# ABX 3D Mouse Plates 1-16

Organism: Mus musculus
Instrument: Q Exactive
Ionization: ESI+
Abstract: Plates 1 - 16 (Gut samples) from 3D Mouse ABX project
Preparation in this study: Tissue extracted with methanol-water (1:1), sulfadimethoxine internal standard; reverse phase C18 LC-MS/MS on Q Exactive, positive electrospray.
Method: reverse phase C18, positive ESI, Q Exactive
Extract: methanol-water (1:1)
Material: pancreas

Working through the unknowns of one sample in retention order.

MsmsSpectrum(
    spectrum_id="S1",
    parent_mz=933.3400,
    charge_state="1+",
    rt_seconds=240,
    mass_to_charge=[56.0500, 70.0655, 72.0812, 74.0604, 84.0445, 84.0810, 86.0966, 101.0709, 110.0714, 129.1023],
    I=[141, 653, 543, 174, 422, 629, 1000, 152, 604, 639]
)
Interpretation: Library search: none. No confident formula. Small ions: 129.1023 C6H13N2O+, 110.0714 C5H8N3+, 101.0709 C4H9N2O+, 86.0966 C5H12N+, 84.0810 C5H10N+, 84.0445 C4H6NO+, 74.0604 C3H8NO+, 72.0812 C4H10N+, 70.0655 C4H8N+, 56.0500 C3H6N+. Possible markers: 110.0714 (histidine immonium), 86.0966 (leucine or isoleucine immonium), 84.0810 (lysine or pipecolate immonium).

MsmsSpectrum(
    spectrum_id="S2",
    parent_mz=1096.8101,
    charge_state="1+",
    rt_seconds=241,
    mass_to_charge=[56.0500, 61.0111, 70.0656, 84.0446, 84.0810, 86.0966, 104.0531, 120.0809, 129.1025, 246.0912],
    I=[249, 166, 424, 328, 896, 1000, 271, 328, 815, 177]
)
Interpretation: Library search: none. No confident formula. Small ions: 129.1025 C6H13N2O+, 120.0809 C8H10N+, 86.0966 C5H12N+, 84.0810 C5H10N+, 84.0446 C4H6NO+, 70.0656 C4H8N+, 56.0500 C3H6N+. Possible markers: 120.0809 (phenylalanine immonium), 86.0966 (leucine or isoleucine immonium), 84.0810 (lysine or pipecolate immonium).

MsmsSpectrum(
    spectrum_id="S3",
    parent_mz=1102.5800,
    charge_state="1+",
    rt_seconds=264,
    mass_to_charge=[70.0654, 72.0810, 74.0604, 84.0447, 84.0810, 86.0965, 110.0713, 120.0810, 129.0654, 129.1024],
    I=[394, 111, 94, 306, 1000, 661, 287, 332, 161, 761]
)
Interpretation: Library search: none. No confident formula. Small ions: 129.1024 C6H13N2O+, 129.0654 C5H9N2O2+, 120.0810 C8H10N+, 110.0713 C5H8N3+, 86.0965 C5H12N+, 84.0810 C5H10N+, 84.0447 C4H6NO+, 74.0604 C3H8NO+, 72.0810 C4H10N+, 70.0654 C4H8N+. Possible markers: 120.0810 (phenylalanine immonium), 110.0713 (histidine immonium), 86.0965 (leucine or isoleucine immonium).

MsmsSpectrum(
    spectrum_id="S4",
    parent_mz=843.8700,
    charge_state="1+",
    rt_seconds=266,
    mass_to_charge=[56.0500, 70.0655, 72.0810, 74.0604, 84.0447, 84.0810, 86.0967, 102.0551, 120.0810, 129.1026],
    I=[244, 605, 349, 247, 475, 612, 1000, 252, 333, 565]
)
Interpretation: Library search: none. No confident formula. Small ions: 129.1026 C6H13N2O+, 120.0810 C8H10N+, 102.0551 C4H8NO2+, 86.0967 C5H12N+, 84.0810 C5H10N+, 84.0447 C4H6NO+, 74.0604 C3H8NO+, 72.0810 C4H10N+, 70.0655 C4H8N+, 56.0500 C3H6N+. Possible markers: 120.0810 (phenylalanine immonium), 86.0967 (leucine or isoleucine immonium), 84.0810 (lysine or pipecolate immonium).

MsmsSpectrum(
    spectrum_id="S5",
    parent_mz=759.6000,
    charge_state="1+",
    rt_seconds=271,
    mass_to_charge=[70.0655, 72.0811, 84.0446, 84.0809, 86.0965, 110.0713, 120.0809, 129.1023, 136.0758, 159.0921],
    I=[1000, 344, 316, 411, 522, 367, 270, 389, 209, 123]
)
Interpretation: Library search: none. No confident formula. Small ions: 159.0921 C10H11N2+, 136.0758 C8H10NO+, 129.1023 C6H13N2O+, 120.0809 C8H10N+, 110.0713 C5H8N3+, 86.0965 C5H12N+, 84.0809 C5H10N+, 84.0446 C4H6NO+, 72.0811 C4H10N+, 70.0655 C4H8N+. Possible markers: 136.0758 (tyrosine immonium), 120.0809 (phenylalanine immonium), 110.0713 (histidine immonium).

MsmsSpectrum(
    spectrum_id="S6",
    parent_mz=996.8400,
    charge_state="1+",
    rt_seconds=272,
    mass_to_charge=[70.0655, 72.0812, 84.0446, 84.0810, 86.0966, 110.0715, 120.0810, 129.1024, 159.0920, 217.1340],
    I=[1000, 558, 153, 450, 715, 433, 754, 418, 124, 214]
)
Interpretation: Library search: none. No confident formula. Small ions: 159.0920 C10H11N2+, 129.1024 C6H13N2O+, 120.0810 C8H10N+, 110.0715 C5H8N3+, 86.0966 C5H12N+, 84.0810 C5H10N+, 84.0446 C4H6NO+, 72.0812 C4H10N+, 70.0655 C4H8N+. Possible markers: 120.0810 (phenylalanine immonium), 110.0715 (histidine immonium), 86.0966 (leucine or isoleucine immonium).

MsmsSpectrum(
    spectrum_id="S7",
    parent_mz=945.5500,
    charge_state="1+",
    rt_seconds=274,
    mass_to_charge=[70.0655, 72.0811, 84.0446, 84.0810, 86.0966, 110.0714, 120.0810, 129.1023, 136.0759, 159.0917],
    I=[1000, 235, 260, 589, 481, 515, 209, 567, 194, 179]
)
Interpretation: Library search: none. No confident formula. Small ions: 159.0917 C10H11N2+, 136.0759 C8H10NO+, 129.1023 C6H13N2O+, 120.0810 C8H10N+, 110.0714 C5H8N3+, 86.0966 C5H12N+, 84.0810 C5H10N+, 84.0446 C4H6NO+, 72.0811 C4H10N+, 70.0655 C4H8N+. Possible markers: 159.0917 (tryptophan immonium), 136.0759 (tyrosine immonium), 120.0810 (phenylalanine immonium).

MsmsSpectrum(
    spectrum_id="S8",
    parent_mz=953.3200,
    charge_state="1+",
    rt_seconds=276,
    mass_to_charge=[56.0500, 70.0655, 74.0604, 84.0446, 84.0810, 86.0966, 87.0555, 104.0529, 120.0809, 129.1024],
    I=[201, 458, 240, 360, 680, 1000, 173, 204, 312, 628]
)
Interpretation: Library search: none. No confident formula. Small ions: 129.1024 C6H13N2O+, 120.0809 C8H10N+, 87.0555 C3H7N2O+, 86.0966 C5H12N+, 84.0810 C5H10N+, 84.0446 C4H6NO+, 74.0604 C3H8NO+, 70.0655 C4H8N+, 56.0500 C3H6N+. Possible markers: 120.0809 (phenylalanine immonium), 86.0966 (leucine or isoleucine immonium), 84.0810 (lysine or pipecolate immonium).

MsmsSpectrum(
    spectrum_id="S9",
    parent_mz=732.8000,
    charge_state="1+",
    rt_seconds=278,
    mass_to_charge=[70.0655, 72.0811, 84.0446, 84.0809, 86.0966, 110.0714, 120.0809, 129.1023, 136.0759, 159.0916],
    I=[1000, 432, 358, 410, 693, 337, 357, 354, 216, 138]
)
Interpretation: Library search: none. No confident formula. Small ions: 159.0916 C10H11N2+, 136.0759 C8H10NO+, 129.1023 C6H13N2O+, 120.0809 C8H10N+, 110.0714 C5H8N3+, 86.0966 C5H12N+, 84.0809 C5H10N+, 84.0446 C4H6NO+, 72.0811 C4H10N+, 70.0655 C4H8N+. Possible markers: 136.0759 (tyrosine immonium), 120.0809 (phenylalanine immonium), 110.0714 (histidine immonium).

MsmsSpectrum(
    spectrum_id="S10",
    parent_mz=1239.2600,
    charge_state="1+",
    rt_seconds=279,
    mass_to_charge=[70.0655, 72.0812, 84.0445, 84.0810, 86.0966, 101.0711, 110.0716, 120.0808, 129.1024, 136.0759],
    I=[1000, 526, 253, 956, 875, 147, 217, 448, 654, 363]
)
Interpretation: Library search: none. No confident formula. Small ions: 136.0759 C8H10NO+, 129.1024 C6H13N2O+, 120.0808 C8H10N+, 110.0716 C5H8N3+, 101.0711 C4H9N2O+, 86.0966 C5H12N+, 84.0810 C5H10N+, 84.0445 C4H6NO+, 72.0812 C4H10N+, 70.0655 C4H8N+. Possible markers: 136.0759 (tyrosine immonium), 120.0808 (phenylalanine immonium), 110.0716 (histidine immonium).

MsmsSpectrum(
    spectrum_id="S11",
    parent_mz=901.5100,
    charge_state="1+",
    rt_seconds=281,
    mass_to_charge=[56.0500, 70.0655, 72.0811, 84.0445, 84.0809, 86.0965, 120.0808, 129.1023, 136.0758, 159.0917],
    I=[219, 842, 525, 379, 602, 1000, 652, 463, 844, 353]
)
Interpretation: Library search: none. No confident formula. Small ions: 159.0917 C10H11N2+, 136.0758 C8H10NO+, 129.1023 C6H13N2O+, 120.0808 C8H10N+, 86.0965 C5H12N+, 84.0809 C5H10N+, 84.0445 C4H6NO+, 72.0811 C4H10N+, 70.0655 C4H8N+, 56.0500 C3H6N+. Possible markers: 159.0917 (tryptophan immonium), 136.0758 (tyrosine immonium), 120.0808 (phenylalanine immonium).

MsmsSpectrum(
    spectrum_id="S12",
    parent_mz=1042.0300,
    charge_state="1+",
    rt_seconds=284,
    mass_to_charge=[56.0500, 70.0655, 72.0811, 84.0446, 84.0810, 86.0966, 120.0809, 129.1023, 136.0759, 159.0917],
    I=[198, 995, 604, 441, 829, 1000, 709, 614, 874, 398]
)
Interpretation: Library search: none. No confident formula. Small ions: 159.0917 C10H11N2+, 136.0759 C8H10NO+, 129.1023 C6H13N2O+, 120.0809 C8H10N+, 86.0966 C5H12N+, 84.0810 C5H10N+, 84.0446 C4H6NO+, 72.0811 C4H10N+, 70.0655 C4H8N+, 56.0500 C3H6N+. Possible markers: 159.0917 (tryptophan immonium), 136.0759 (tyrosine immonium), 120.0809 (phenylalanine immonium).

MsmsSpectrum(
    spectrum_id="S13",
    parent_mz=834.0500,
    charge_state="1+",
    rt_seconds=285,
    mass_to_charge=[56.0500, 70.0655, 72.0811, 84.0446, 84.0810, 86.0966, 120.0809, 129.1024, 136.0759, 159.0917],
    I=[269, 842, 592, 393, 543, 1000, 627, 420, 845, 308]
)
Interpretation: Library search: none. No confident formula. Small ions: 159.0917 C10H11N2+, 136.0759 C8H10NO+, 129.1024 C6H13N2O+, 120.0809 C8H10N+, 86.0966 C5H12N+, 84.0810 C5H10N+, 84.0446 C4H6NO+, 72.0811 C4H10N+, 70.0655 C4H8N+, 56.0500 C3H6N+. Possible markers: 159.0917 (tryptophan immonium), 136.0759 (tyrosine immonium), 120.0809 (phenylalanine immonium).

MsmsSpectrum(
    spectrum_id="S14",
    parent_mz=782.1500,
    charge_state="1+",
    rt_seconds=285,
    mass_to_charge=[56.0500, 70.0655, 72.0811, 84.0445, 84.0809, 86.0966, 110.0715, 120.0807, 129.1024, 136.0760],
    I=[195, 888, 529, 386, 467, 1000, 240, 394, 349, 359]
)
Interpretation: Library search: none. No confident formula. Small ions: 136.0760 C8H10NO+, 129.1024 C6H13N2O+, 120.0807 C8H10N+, 110.0715 C5H8N3+, 86.0966 C5H12N+, 84.0809 C5H10N+, 84.0445 C4H6NO+, 72.0811 C4H10N+, 70.0655 C4H8N+, 56.0500 C3H6N+. Possible markers: 136.0760 (tyrosine immonium), 120.0807 (phenylalanine immonium), 110.0715 (histidine immonium).

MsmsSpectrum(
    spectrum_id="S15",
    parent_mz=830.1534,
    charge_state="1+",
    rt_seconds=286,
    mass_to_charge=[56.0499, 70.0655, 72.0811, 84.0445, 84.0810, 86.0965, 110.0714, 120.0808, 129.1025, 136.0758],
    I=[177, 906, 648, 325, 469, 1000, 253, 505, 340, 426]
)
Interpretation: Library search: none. No confident formula. Small ions: 136.0758 C8H10NO+, 129.1025 C6H13N2O+, 120.0808 C8H10N+, 110.0714 C5H8N3+, 86.0965 C5H12N+, 84.0810 C5H10N+, 84.0445 C4H6NO+, 72.0811 C4H10N+, 70.0655 C4H8N+, 56.0499 C3H6N+. Possible markers: 136.0758 (tyrosine immonium), 120.0808 (phenylalanine immonium), 110.0714 (histidine immonium).

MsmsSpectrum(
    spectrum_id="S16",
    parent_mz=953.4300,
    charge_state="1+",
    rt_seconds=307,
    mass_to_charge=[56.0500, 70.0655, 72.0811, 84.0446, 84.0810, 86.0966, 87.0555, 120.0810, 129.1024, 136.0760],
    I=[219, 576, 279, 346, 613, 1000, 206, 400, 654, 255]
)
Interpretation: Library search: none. No confident formula. Small ions: 136.0760 C8H10NO+, 129.1024 C6H13N2O+, 120.0810 C8H10N+, 87.0555 C3H7N2O+, 86.0966 C5H12N+, 84.0810 C5H10N+, 84.0446 C4H6NO+, 72.0811 C4H10N+, 70.0655 C4H8N+, 56.0500 C3H6N+. Possible markers: 136.0760 (tyrosine immonium), 120.0810 (phenylalanine immonium), 86.0966 (leucine or isoleucine immonium).

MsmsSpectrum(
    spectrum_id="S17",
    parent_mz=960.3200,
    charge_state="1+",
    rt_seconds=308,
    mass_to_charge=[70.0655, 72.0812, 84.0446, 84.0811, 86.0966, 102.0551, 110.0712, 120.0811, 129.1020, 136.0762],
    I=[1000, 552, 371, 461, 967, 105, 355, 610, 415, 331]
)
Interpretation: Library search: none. No confident formula. Small ions: 136.0762 C8H10NO+, 129.1020 C6H13N2O+, 120.0811 C8H10N+, 110.0712 C5H8N3+, 102.0551 C4H8NO2+, 86.0966 C5H12N+, 84.0811 C5H10N+, 84.0446 C4H6NO+, 72.0812 C4H10N+, 70.0655 C4H8N+. Possible markers: 136.0762 (tyrosine immonium), 120.0811 (phenylalanine immonium), 110.0712 (histidine immonium).

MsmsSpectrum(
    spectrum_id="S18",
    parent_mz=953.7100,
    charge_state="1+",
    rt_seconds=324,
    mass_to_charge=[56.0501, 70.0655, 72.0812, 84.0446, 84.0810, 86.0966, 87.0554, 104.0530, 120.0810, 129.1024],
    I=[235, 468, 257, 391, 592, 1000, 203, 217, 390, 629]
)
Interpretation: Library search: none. No confident formula. Small ions: 129.1024 C6H13N2O+, 120.0810 C8H10N+, 87.0554 C3H7N2O+, 86.0966 C5H12N+, 84.0810 C5H10N+, 84.0446 C4H6NO+, 72.0812 C4H10N+, 70.0655 C4H8N+, 56.0501 C3H6N+. Possible markers: 120.0810 (phenylalanine immonium), 86.0966 (leucine or isoleucine immonium), 84.0810 (lysine or pipecolate immonium).

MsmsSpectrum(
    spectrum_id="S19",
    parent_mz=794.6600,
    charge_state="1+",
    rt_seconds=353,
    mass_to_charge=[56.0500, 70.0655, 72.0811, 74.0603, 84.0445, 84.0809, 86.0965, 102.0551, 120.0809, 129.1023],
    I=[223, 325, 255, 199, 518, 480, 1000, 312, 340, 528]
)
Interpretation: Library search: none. No confident formula. Small ions: 129.1023 C6H13N2O+, 120.0809 C8H10N+, 102.0551 C4H8NO2+, 86.0965 C5H12N+, 84.0809 C5H10N+, 84.0445 C4H6NO+, 74.0603 C3H8NO+, 72.0811 C4H10N+, 70.0655 C4H8N+, 56.0500 C3H6N+. Possible markers: 120.0809 (phenylalanine immonium), 86.0965 (leucine or isoleucine immonium), 84.0809 (lysine or pipecolate immonium).

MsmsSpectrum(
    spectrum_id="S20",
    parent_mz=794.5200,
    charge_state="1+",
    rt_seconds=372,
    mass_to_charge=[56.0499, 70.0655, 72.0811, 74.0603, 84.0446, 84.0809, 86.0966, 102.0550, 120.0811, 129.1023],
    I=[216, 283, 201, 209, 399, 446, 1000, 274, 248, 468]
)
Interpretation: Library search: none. No confident formula. Small ions: 129.1023 C6H13N2O+, 120.0811 C8H10N+, 102.0550 C4H8NO2+, 86.0966 C5H12N+, 84.0809 C5H10N+, 84.0446 C4H6NO+, 74.0603 C3H8NO+, 72.0811 C4H10N+, 70.0655 C4H8N+, 56.0499 C3H6N+. Possible markers: 120.0811 (phenylalanine immonium), 86.0966 (leucine or isoleucine immonium), 84.0809 (lysine or pipecolate immonium).

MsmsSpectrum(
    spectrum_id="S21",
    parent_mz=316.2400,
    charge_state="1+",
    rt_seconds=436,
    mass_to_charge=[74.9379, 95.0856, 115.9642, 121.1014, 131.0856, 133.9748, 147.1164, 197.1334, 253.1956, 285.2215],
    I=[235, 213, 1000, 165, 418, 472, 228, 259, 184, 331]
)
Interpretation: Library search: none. No confident formula. Small ions: 131.0856 C10H11+, 121.1014 C9H13+, 95.0856 C7H11+.

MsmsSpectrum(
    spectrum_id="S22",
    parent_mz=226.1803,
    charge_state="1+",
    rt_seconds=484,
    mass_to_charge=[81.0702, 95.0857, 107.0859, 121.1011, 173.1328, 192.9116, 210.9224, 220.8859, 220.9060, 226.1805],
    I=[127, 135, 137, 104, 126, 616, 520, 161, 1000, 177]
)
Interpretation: Ion formula C13H24NO2+; adduct and structure open. This scan alone may not settle the call. Some main peaks are unassigned, so the spectrum may be mixed.

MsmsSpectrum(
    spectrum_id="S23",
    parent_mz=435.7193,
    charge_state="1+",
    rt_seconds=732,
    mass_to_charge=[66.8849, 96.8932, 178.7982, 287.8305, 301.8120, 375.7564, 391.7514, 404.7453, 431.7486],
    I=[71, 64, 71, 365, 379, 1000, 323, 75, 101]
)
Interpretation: Likely inorganic or metal-containing ion. Estimated probability 0.65.
